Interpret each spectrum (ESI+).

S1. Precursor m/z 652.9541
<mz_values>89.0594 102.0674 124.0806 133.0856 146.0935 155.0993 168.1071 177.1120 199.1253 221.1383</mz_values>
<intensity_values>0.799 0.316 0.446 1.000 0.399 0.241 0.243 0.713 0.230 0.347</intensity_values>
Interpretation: By mass alone: 89.0594 C4H9O2+. Often a marker: 89.0594 (polyethylene glycol unit); isomers are possible. Eluted at 281 s.

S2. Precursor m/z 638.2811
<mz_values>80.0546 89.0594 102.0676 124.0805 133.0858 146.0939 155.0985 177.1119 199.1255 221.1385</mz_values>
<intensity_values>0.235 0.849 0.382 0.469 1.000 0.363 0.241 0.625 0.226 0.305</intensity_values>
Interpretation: By mass alone: 89.0594 C4H9O2+. Often a marker: 89.0594 (polyethylene glycol unit); isomers are possible. Eluted at 281 s.

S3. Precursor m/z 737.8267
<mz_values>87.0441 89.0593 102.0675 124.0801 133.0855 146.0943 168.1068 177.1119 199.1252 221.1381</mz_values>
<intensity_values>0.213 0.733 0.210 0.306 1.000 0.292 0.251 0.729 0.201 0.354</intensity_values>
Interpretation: By mass alone: 89.0593 C4H9O2+, 87.0441 C4H7O2+. Often a marker: 89.0593 (polyethylene glycol unit); isomers are possible. Eluted at 281 s.

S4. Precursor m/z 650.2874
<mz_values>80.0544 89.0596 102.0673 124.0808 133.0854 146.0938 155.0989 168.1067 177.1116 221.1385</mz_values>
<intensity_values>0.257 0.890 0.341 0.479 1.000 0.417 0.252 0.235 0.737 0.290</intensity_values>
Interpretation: By mass alone: 89.0596 C4H9O2+. Often a marker: 89.0596 (polyethylene glycol unit); isomers are possible. Eluted at 281 s.

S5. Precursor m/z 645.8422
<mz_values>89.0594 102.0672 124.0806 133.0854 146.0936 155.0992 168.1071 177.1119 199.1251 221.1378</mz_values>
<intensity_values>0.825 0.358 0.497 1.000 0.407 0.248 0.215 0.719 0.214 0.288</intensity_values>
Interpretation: By mass alone: 89.0594 C4H9O2+. Often a marker: 89.0594 (polyethylene glycol unit); isomers are possible. Eluted at 281 s.

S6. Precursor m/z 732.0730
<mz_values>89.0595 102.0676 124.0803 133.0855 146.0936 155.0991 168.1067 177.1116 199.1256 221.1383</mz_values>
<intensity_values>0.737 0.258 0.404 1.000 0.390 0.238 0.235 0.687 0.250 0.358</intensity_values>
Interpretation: By mass alone: 89.0595 C4H9O2+. Often a marker: 89.0595 (polyethylene glycol unit); isomers are possible. Eluted at 282 s.

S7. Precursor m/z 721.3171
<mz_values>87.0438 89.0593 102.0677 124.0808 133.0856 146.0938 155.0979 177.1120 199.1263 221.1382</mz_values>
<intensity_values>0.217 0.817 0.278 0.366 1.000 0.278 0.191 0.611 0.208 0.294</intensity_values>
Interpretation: By mass alone: 89.0593 C4H9O2+, 87.0438 C4H7O2+. Often a marker: 89.0593 (polyethylene glycol unit); isomers are possible. Eluted at 282 s.

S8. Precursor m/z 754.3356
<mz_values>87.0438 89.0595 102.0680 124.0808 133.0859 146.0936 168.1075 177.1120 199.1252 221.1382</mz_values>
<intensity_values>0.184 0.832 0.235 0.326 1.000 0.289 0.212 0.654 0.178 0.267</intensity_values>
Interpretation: By mass alone: 89.0595 C4H9O2+, 87.0438 C4H7O2+. Often a marker: 89.0595 (polyethylene glycol unit); isomers are possible. Eluted at 282 s.

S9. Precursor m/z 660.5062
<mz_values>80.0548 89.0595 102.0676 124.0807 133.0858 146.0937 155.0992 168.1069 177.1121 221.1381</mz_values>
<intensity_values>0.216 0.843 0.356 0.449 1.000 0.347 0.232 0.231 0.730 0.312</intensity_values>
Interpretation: By mass alone: 89.0595 C4H9O2+. Often a marker: 89.0595 (polyethylene glycol unit); isomers are possible. Eluted at 282 s.

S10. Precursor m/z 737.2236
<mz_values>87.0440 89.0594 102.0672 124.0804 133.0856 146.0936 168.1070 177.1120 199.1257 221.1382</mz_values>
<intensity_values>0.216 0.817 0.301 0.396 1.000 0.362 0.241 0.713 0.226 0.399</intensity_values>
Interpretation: By mass alone: 89.0594 C4H9O2+, 87.0440 C4H7O2+. Often a marker: 89.0594 (polyethylene glycol unit); isomers are possible. Eluted at 284 s.

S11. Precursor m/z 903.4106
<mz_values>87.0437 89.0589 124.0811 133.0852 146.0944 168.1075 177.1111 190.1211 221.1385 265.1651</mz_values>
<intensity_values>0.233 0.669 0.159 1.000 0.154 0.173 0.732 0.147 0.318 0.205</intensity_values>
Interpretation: By mass alone: 89.0589 C4H9O2+, 87.0437 C4H7O2+. Often a marker: 89.0589 (polyethylene glycol unit); isomers are possible. Eluted at 284 s.

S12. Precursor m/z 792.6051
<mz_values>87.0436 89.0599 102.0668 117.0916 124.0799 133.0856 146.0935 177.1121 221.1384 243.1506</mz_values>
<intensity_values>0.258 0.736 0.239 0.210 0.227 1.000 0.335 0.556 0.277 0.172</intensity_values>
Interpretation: By mass alone: 117.0916 C6H13O2+, 89.0599 C4H9O2+, 87.0436 C4H7O2+. Often a marker: 89.0599 (polyethylene glycol unit); isomers are possible. Eluted at 284 s.

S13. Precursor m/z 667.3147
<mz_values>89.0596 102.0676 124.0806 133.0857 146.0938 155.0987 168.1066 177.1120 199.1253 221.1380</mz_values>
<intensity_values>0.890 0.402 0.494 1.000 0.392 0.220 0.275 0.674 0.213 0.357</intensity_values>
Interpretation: By mass alone: 89.0596 C4H9O2+. Often a marker: 89.0596 (polyethylene glycol unit); isomers are possible. Eluted at 284 s.

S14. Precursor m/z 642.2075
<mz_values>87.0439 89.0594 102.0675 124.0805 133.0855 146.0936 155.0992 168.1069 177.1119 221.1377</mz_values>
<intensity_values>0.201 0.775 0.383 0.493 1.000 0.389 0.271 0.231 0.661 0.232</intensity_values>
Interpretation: By mass alone: 89.0594 C4H9O2+, 87.0439 C4H7O2+. Often a marker: 89.0594 (polyethylene glycol unit); isomers are possible. Eluted at 285 s.

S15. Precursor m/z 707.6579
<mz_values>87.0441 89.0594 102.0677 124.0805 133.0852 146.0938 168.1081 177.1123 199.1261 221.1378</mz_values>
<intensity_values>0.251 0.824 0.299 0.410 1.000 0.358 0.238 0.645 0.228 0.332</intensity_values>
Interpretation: By mass alone: 89.0594 C4H9O2+, 87.0441 C4H7O2+. Often a marker: 89.0594 (polyethylene glycol unit); isomers are possible. Eluted at 285 s.

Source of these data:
Organism: Homo sapiens
Mass spectrometer: maXis impact HD
Study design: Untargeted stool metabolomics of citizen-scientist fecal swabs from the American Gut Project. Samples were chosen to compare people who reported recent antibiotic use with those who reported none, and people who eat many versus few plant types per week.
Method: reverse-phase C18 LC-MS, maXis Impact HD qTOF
Extract: 90% ethanol-water
Material: stool (fecal swab)
Dataset: American Gut Phase 1 - Metabolomics
